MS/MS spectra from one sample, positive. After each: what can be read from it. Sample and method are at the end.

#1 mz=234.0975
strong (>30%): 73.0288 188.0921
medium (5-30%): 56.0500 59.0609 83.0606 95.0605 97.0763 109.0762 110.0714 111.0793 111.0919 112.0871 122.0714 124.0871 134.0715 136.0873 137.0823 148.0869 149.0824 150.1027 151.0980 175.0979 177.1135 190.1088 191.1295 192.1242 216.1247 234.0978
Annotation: The ion is C9H16NO6+. A better scan would help confirm this. Elutes at 8.0 min.

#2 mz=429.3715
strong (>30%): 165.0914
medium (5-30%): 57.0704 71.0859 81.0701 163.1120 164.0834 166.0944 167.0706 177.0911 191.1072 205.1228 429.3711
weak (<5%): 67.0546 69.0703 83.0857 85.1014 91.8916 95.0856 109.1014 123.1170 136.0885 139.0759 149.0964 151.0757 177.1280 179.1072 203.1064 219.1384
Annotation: C29H49O2+; most likely C29H48O2 as [M+H]+. No structure assigned. Class: Prenol lipids. Elutes at 8.0 min.
Possible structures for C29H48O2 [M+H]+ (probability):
  Cc1c(C)c2c(c(C)c1O)C=CC(C)(CCCC(C)CCCC(C)CCCC(C)C)O2 (13%)
  C=C(C)C(CCC(C)CCCC(C)C)CCC1(C)CCc2c(C)c(O)c(C)c(C)c2O1 (3%)
  none of these (84%)
Fragment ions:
  429.3711 C29H49O2+ (precursor)
  205.1228 C13H17O2+
  191.1072 C12H15O2+
  177.0911 C11H13O2+
  165.0914 C10H13O2+
  164.0834 C10H12O2+•
  163.1120 C11H15O+
  149.0964 C10H13O+
  81.0701 C6H9+
  71.0859 C5H11+
  69.0703 C5H9+
  57.0704 C4H9+

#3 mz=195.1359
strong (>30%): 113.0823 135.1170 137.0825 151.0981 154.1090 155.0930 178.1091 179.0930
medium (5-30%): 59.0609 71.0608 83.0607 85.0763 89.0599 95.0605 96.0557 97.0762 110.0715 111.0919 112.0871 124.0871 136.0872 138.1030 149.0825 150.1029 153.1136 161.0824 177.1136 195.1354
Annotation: Ion formula probably C8H15N6+. Elutes at 8.0 min.
Fragment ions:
  195.1354 C8H15N6+ (precursor)
  178.1091 C8H12N5+
  154.1090 C6H12N5+
  153.1136 C7H13N4+
  151.0981 C7H11N4+
  149.0825 C7H9N4+
  138.1030 C7H12N3+
  137.0825 C6H9N4+
  136.0872 C7H10N3+
  124.0871 C6H10N3+
  113.0823 C4H9N4+
  112.0871 C5H10N3+
  111.0919 C6H11N2+
  110.0715 C5H8N3+
  97.0762 C5H9N2+
  96.0557 C4H6N3+
  95.0605 C5H7N2+
  85.0763 C4H9N2+
  83.0607 C4H7N2+
  71.0608 C3H7N2+
  59.0609 C2H7N2+

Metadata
Organism or sample type: Mus musculus
Acquired on: Q Exactive
Method: C18 positive mode DDA Q Exactive
Material: feces
Dataset: Maternal Infant Mouse Antibiotics
Tags: antibiotics, milk
